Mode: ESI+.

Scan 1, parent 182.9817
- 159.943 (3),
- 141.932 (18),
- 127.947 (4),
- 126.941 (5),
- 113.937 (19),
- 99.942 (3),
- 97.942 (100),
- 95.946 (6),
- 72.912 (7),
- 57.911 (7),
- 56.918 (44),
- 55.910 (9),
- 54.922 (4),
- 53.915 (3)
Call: Reads as inorganic or metal-containing ion. Estimated probability 0.80. Retention 982 s.

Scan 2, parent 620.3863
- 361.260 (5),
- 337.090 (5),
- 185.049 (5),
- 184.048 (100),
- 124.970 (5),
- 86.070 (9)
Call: Ion formula C31H59NO9P+; adduct and structure open. This scan alone may not settle the call. Some main peaks are unassigned, so the spectrum may be mixed. Retention 554 s.

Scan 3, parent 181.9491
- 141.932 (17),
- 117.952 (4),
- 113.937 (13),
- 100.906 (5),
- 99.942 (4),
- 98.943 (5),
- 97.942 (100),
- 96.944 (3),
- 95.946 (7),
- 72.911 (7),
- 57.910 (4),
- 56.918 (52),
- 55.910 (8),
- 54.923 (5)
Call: Reads as inorganic or metal-containing ion. Estimated probability 0.80. Retention 1049 s.

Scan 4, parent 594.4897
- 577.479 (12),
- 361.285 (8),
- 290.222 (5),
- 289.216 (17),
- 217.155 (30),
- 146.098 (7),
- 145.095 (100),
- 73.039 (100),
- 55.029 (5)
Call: Tentative composition C32H68NO8+. This scan alone may not settle the call. Some main peaks are unassigned, so the spectrum may be mixed. Retention 604 s.

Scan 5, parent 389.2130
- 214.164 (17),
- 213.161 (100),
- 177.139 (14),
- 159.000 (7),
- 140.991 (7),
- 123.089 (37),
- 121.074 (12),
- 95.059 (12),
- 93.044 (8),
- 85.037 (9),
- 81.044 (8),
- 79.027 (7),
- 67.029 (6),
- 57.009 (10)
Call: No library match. No confident formula. Retention 353 s.

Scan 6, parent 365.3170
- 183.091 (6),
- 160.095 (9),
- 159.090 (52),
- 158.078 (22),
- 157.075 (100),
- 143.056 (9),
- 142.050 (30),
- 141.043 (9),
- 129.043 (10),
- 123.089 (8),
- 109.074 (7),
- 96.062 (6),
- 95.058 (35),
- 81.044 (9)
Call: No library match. No confident formula. Retention 602 s.

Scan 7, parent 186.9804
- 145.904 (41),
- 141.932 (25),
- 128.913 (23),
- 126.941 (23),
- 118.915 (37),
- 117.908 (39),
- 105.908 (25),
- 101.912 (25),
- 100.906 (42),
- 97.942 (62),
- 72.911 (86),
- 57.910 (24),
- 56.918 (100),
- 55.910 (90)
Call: Reads as inorganic or metal-containing ion. Estimated probability 0.80. Retention 1049 s.

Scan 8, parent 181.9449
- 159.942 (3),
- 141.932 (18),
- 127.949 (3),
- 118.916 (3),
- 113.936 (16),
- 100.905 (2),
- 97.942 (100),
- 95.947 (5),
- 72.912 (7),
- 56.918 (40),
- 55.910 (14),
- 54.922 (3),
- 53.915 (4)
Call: Reads as inorganic or metal-containing ion. Estimated probability 0.65. Retention 940 s.

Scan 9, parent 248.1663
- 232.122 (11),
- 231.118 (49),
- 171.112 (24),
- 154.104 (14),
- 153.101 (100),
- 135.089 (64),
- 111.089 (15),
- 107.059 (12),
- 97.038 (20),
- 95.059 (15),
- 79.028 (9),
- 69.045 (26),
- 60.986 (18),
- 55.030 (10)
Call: Ion formula C12H26NO2S+; adduct and structure open. This scan alone may not settle the call. Some main peaks are unassigned, so the spectrum may be mixed. Retention 341 s.

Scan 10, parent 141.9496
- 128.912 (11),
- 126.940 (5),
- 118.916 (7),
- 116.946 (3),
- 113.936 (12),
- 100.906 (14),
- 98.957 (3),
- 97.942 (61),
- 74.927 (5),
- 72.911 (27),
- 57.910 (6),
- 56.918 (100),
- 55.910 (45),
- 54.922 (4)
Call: Reads as inorganic or metal-containing ion. Estimated probability 0.65. Retention 923 s.

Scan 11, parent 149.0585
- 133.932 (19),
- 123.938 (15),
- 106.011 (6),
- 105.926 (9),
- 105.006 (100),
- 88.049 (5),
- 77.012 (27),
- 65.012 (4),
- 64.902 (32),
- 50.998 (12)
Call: Tentative composition C9H9O2+. This scan alone may not settle the call. Some main peaks are unassigned, so the spectrum may be mixed. Retention 657 s.

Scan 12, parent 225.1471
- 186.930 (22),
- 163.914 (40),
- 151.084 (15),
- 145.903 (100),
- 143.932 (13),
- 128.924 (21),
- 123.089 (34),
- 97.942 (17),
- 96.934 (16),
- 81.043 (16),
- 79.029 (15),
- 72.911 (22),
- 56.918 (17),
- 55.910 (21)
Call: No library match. No confident formula. Retention 358 s.

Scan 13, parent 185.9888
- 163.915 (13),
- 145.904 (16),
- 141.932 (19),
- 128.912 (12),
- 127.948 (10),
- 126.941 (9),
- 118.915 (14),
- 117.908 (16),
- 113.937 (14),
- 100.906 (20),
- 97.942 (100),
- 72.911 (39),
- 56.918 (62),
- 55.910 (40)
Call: Reads as inorganic or metal-containing ion. Estimated probability 0.65. Retention 967 s.

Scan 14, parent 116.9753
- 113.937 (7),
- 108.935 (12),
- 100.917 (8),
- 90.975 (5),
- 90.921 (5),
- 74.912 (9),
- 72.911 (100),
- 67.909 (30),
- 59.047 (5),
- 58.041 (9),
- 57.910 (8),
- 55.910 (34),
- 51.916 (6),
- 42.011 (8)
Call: Reads as inorganic or metal-containing ion. Estimated probability 0.65. Retention 925 s.

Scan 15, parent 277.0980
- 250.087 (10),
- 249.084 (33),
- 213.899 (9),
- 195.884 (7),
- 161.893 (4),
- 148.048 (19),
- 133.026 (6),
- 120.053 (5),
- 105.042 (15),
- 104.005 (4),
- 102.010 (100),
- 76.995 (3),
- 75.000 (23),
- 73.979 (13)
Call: C14H17N2O2S+; most likely C14H16N2O2S as [M+H]+. No structure assigned. This scan alone may not settle the call. Estimated probability 0.91. Retention 352 s.

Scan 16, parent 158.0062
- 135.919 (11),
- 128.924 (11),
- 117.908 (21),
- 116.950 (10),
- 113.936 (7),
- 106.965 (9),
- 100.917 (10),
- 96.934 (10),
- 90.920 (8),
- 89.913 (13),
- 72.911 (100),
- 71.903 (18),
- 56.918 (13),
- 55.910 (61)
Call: Reads as inorganic or metal-containing ion. Estimated probability 0.65. Retention 938 s.

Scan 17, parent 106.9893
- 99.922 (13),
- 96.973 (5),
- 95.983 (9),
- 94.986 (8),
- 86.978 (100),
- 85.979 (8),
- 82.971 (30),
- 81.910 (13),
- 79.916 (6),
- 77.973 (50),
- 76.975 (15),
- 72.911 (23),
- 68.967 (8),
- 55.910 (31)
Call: Reads as inorganic or metal-containing ion. Estimated probability 0.80. Retention 947 s.

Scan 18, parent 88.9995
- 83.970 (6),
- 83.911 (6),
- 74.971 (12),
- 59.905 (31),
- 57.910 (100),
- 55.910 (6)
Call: Reads as inorganic or metal-containing ion. Estimated probability 0.65. Retention 561 s.

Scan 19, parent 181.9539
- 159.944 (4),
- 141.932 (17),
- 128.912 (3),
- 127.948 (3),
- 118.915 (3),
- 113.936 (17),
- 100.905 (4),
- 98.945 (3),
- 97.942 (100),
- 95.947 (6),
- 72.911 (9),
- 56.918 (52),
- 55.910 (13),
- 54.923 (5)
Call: Reads as inorganic or metal-containing ion. Estimated probability 0.65. Retention 945 s.

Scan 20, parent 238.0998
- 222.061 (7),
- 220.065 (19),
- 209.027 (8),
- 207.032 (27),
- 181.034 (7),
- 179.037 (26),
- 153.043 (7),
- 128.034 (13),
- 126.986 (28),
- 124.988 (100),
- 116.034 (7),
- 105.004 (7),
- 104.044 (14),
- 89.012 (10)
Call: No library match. No confident formula. Retention 672 s.

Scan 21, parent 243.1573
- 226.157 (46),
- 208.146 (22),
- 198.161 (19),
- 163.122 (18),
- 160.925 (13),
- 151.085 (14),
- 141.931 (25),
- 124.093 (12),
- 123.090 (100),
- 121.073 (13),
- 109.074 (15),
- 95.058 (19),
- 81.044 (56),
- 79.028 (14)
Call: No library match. No confident formula. Retention 359 s.

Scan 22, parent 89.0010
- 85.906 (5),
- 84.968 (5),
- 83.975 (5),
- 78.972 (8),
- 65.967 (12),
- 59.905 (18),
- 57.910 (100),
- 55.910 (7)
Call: Reads as inorganic or metal-containing ion. Estimated probability 0.80. Retention 542 s.

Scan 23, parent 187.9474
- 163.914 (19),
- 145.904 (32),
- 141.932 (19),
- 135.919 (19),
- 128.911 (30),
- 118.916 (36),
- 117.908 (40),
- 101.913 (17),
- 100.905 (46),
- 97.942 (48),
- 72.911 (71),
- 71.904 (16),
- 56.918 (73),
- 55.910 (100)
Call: Reads as inorganic or metal-containing ion. Estimated probability 0.65. Retention 940 s.

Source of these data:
Sample origin: Mus musculus
Instrument: impact II
Preparation in this study: 10 mg tissue extracted with acetonitrile:methanol:water 2:2:1, dried, resuspended in acetonitrile-water 1:1; RP C18 UHPLC (BEH C18) on Bruker Impact II QTOF, positive mode.
Method: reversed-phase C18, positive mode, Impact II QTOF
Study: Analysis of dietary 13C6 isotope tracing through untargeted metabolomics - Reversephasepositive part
Tags: Kidney
